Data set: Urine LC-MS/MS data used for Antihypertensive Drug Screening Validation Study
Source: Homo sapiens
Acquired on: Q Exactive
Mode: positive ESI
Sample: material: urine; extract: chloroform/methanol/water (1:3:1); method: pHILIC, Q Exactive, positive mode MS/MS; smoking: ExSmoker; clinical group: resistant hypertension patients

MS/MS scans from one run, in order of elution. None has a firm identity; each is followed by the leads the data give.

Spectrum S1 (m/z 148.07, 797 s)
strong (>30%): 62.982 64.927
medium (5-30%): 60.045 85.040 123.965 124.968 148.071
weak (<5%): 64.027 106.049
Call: Fragments with one fitting formula: 85.040 C3H5N2O+. No confident formula. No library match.

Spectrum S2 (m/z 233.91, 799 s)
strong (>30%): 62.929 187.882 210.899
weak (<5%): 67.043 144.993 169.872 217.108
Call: Likely inorganic or metal-containing ion.

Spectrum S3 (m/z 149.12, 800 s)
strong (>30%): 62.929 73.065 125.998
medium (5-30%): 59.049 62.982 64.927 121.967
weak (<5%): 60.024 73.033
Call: No confident formula. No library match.

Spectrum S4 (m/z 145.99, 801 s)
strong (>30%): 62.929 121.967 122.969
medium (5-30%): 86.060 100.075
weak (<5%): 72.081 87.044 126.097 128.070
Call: Likely inorganic or metal-containing ion.

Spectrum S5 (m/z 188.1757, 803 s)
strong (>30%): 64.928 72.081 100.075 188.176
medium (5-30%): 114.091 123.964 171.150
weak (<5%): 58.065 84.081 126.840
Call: Fragments with one fitting formula: 171.150 C9H19N2O+, 114.091 C6H12NO+, 100.075 C5H10NO+, 72.081 C4H10N+. No confident formula. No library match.

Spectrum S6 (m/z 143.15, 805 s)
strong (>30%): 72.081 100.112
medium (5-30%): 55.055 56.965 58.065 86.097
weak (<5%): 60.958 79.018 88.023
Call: Possibly a dimer of the ion at 72.081. No confident formula. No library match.

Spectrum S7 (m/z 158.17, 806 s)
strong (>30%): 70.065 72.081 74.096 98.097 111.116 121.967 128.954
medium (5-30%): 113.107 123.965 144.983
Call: No confident formula. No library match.

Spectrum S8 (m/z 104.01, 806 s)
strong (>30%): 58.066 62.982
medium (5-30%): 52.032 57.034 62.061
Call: No confident formula. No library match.

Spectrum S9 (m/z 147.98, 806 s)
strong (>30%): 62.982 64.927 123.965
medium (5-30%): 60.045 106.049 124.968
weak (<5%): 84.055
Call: Likely inorganic or metal-containing ion.

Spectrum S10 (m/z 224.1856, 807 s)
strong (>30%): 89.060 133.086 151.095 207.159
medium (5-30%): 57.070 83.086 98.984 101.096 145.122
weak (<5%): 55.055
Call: No confident formula. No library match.

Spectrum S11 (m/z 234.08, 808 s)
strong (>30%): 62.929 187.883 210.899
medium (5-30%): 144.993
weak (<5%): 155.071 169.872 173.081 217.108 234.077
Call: Likely inorganic or metal-containing ion.

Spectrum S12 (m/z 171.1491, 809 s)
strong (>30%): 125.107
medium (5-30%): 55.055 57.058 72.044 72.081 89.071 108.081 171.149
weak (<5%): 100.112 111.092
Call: Fragments with one fitting formula: 125.107 C7H13N2+, 89.071 C3H9N2O+, 72.081 C4H10N+, 72.044 C3H6NO+, 55.055 C4H7+. No confident formula. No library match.

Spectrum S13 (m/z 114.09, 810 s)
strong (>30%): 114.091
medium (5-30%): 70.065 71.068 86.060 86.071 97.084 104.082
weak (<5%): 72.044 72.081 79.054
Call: Fragments with one fitting formula: 86.071 C3H8N3+, 86.060 C4H8NO+, 72.081 C4H10N+, 72.044 C3H6NO+, 70.065 C4H8N+. No confident formula. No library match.

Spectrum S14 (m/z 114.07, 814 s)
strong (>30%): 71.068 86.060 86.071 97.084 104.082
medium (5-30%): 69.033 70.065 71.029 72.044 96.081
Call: No confident formula. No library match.

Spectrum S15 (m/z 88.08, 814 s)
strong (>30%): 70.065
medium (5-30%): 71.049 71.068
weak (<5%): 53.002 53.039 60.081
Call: No confident formula. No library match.
